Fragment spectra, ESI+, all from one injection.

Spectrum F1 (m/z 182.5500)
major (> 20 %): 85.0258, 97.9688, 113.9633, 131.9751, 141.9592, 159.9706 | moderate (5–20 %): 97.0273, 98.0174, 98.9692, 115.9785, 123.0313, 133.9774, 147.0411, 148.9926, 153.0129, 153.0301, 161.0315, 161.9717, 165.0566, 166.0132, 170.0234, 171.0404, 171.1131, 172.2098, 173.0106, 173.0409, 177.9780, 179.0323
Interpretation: Likely inorganic or metal-containing ion. Confidence 0.80. Retention time: 0.5 min.

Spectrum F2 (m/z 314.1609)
major (> 20 %): 121.0653 [C8H9O+], 144.1040, 314.1602 [C15H24NO6+ precursor] | moderate (5–20 %): 145.1039, 149.0587 | minor (≤ 5 %): 81.0320, 100.0468, 104.0705, 117.0525, 121.9629, 122.0638, 124.9038, 131.0505, 134.0623, 135.0672, 145.0666, 152.1161, 154.0416, 161.0294, 165.0396, 216.0048, 216.1524, 220.0693, 248.1151, 250.0573, 280.1118, 298.1349, 312.0789
Interpretation: Best ion formula, uncertain: C15H24NO6+. A better scan would help confirm this. Confidence 0.71. Retention time: 0.3 min.

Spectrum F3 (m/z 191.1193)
major (> 20 %): 148.0733, 160.0763 [C10H10NO+] | moderate (5–20 %): 126.9991, 133.0634, 136.9539, 143.9995, 144.0477, 146.0268, 161.0724 [C9H9N2O+], 176.0426, 189.0424 | minor (≤ 5 %): 115.0557 [C9H7+], 167.9750, 168.9194
Interpretation: Ion C11H15N2O+, likely [M+H]+ of C11H14N2O; structure open. Class: Indoles and derivatives. A better scan would help confirm this. Confidence 0.90. Retention time: 0.8 min.
Chance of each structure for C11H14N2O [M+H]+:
- N-Methylserotonin, CNCCc1c[nH]c2ccc(O)cc12 22%
- Norpsilocin, CNCCc1c[nH]c2cccc(O)c12 6%
- alline, CN1CCC2(O)c3ccccc3NC12 4%
- none of these 68%

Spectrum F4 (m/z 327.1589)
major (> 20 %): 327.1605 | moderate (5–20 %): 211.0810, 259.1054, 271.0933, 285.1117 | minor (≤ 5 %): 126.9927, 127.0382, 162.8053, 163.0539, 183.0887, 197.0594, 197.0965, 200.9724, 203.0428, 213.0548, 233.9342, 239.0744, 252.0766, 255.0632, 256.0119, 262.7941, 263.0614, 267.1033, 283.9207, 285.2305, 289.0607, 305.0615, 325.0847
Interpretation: Best ion formula, uncertain: C20H23O4+. Retention time: 0.6 min.

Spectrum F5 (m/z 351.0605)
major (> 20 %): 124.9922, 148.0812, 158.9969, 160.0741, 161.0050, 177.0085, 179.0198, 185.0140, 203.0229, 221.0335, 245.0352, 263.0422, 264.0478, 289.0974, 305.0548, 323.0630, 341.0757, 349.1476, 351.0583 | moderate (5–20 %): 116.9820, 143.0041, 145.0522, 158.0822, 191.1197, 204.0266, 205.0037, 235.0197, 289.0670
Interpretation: Precursor loses CH2O2 to 305.0548, C6H10O4 to 205.0037. Formula: undetermined. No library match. Retention time: 0.6 min.

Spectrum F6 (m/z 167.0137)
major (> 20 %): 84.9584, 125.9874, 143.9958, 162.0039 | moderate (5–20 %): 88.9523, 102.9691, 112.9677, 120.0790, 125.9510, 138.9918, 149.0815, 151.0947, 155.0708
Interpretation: Likely manganese adduct ion: MnC6H10NO+. Confidence 0.63. Retention time: 0.9 min.

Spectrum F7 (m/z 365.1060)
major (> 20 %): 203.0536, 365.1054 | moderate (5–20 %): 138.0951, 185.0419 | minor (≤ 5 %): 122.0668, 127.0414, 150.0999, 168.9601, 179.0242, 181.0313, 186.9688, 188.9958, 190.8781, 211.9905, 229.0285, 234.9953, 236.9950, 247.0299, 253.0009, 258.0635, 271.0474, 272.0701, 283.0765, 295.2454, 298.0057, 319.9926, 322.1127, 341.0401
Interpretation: Best ion formula, uncertain: C12H22NaO11+. A better scan would help confirm this. Retention time: 0.4 min.

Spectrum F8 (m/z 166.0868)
major (> 20 %): 120.0810 [C8H10N+ phenylalanine immonium], 166.0869 [C9H12NO2+ precursor] | moderate (5–20 %): 84.9591, 121.0857, 125.9869, 143.9975, 149.0579, 162.0064 | minor (≤ 5 %): 102.9732, 103.0586, 108.0902, 120.1548, 125.0823, 130.9612, 131.0501 [C9H7O+], 133.9836, 150.0962, 164.0568
Interpretation: Likely Phenylalanine, NC(Cc1ccccc1)C(=O)O (C9H11NO2, [M+H]+). Class: Carboxylic acids and derivatives. A better scan would help confirm this. Confidence 0.90. Retention time: 0.7 min.
Chance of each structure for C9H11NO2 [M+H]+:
- Phenylalanine, NC(Cc1ccccc1)C(=O)O 90%
- none of these 10%

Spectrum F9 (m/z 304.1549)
major (> 20 %): 185.0556, 259.0996 [C15H15O4+] | moderate (5–20 %): 98.9762, 99.1163 [C7H15+], 124.0384 [C6H6NO2+], 130.0479, 147.0455 [C9H7O2+], 153.0574, 160.0087, 165.0407, 215.0478, 229.0480, 234.9536, 238.8736, 244.9975, 245.8522, 258.9587, 260.0598, 260.1068, 261.9048, 263.9060, 267.9125, 276.0072, 276.9299, 280.9552, 281.2682, 281.9154, 289.0836
Interpretation: Best ion formula, uncertain: C17H22NO4+. Confidence 0.64. Retention time: 0.8 min.

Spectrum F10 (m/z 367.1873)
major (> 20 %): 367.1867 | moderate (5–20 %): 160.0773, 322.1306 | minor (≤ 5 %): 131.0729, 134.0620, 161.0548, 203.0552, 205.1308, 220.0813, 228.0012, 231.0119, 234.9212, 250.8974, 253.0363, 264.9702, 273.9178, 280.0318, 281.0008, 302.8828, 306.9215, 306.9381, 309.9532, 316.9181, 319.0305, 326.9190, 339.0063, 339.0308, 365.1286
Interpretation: Ion formula C18H27N2O6+; adduct and structure open. A better scan would help confirm this. Retention time: 0.7 min.

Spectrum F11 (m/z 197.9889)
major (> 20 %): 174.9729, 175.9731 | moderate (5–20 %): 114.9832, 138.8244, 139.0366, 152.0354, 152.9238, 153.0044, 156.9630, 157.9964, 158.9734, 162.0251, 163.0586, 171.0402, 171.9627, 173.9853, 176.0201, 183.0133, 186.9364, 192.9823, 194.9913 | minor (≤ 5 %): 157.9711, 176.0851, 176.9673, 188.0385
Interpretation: Likely inorganic or metal-containing ion. A better scan would help confirm this. Confidence 0.78. Retention time: 0.8 min.

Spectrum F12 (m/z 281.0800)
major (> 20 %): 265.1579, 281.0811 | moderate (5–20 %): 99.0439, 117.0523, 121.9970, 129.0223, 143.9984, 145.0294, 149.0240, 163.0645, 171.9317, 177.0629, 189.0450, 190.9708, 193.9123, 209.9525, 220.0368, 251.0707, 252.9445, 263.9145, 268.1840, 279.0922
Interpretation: Ion formula C15H14NaO4+; adduct and structure open. Another ion of the same compound would help confirm this. Retention time: 0.7 min.

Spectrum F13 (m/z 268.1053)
major (> 20 %): 136.0629 [C5H6N5+], 268.1034 [C10H14N5O4+ precursor] | moderate (5–20 %): 101.0260, 137.0618, 168.0767 [C7H10N3O2+], 170.0486, 186.0278, 243.1110, 257.0202 | minor (≤ 5 %): 81.0359, 85.0307, 110.0621, 118.0838, 119.0391, 127.0409 [C6H7O3+], 145.0466, 150.0873, 153.0659 [C7H9N2O2+], 154.9052, 168.0979, 184.9760, 205.9781, 211.0565, 216.0305, 243.0459, 245.0291, 248.9709, 252.1156
Interpretation: [M+H]+ of C10H13N5O4; a weak lead is Adenosine, Nc1ncnc2c1ncn2C1OC(CO)C(O)C1O or something close to it. Class: Purine nucleosides. Confidence 0.55. Retention time: 0.3 min.
Chance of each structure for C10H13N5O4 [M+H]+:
- Adenosine, Nc1ncnc2c1ncn2C1OC(CO)C(O)C1O 21%
- none of these 79%

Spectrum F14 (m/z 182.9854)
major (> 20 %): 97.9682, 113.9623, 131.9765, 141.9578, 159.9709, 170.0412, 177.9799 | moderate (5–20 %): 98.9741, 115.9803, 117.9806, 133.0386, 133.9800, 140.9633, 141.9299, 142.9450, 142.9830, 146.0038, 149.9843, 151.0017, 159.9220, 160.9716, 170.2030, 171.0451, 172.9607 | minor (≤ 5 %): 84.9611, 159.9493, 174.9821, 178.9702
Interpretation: Likely inorganic or metal-containing ion. Confidence 0.80. Retention time: 0.7 min.

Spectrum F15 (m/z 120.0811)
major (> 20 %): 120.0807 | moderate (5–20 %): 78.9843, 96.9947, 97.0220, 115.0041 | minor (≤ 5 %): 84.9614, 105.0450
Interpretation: Ion formula C8H10N+; adduct and structure open. A better scan would help confirm this. Retention time: 0.7 min.

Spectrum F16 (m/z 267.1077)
major (> 20 %): 85.0283 [C4H5O2+], 127.0386 [C6H7O3+], 145.0500 [C6H9O4+], 163.0611 [C6H11O5+] | moderate (5–20 %): 77.0593 [C3H9O2+], 91.0391 [C3H7O3+], 97.0287 [C5H5O2+], 105.0528, 136.0626, 229.0853 | minor (≤ 5 %): 86.0314, 87.0443, 117.0577, 146.0547, 150.0559, 151.0595, 158.9957, 163.1408, 164.0652, 193.0261, 198.9632, 203.2461, 206.0727, 220.0971, 221.9441, 248.9609, 254.0772, 263.0620
Interpretation: Best ion formula, uncertain: C10H19O8+. Confidence 0.57. Retention time: 0.6 min.

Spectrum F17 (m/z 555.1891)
major (> 20 %): 289.0905 | moderate (5–20 %): 203.0533 [C6H12NaO6+], 290.0921 | minor (≤ 5 %): 127.0384, 185.0430, 231.0872, 291.0640, 305.0557
Interpretation: Best ion formula, uncertain: C20H36NaO16+. Confidence 0.78. Retention time: 0.4 min.

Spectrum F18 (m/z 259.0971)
major (> 20 %): 229.0499 [C13H9O4+], 259.0981 [C15H15O4+ precursor] | moderate (5–20 %): 205.0500 [C11H9O4+], 217.0516 [C12H9O4+], 227.0696 [C14H11O3+] | minor (≤ 5 %): 112.9050, 115.0445, 129.0701 [C10H9+], 149.0631, 161.0556, 182.0770, 189.0535, 199.0773 [C13H11O2+], 201.0531, 203.0302, 203.0693 [C12H11O3+], 213.0520, 214.0589, 216.0773, 217.0864 [C13H13O3+], 218.0552, 228.0772, 229.0869 [C14H13O3+], 230.0568, 231.0645 [C13H11O4+], 243.0614, 244.0767, 252.9518
Interpretation: Ion C15H15O4+, likely [M+H]+ of C15H14O4; structure open. Confidence 0.87. Retention time: 0.4 min.
Chance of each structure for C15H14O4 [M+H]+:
- Xanthoxyletin, COc1c2c(cc3oc(=O)ccc13)OC(C)(C)C=C2 24%
- 5-Methoxyseselin, COc1cc2c(c3oc(=O)ccc13)C=CC(C)(C)O2 7%
- none of these 69%

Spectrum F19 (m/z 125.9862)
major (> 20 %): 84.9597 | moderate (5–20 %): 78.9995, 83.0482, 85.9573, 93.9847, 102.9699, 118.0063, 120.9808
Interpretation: Likely calcium adduct ion: CaC3H4NO2+. Confidence 0.65. Retention time: 0.5 min.

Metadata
Species: Citrus sinensis
Mass spectrometer: maXis 4G
Study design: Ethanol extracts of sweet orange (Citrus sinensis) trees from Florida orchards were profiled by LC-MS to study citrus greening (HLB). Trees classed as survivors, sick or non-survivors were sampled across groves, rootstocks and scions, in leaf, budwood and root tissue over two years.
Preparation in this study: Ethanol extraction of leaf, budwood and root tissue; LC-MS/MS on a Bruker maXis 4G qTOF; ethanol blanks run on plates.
This injection: strain: Hamlin scion; material: Budwood; health: Sick; disease rating: 5; extract: ethanol; genotype: rootstock Swingle; setting: orchard grove
Dataset: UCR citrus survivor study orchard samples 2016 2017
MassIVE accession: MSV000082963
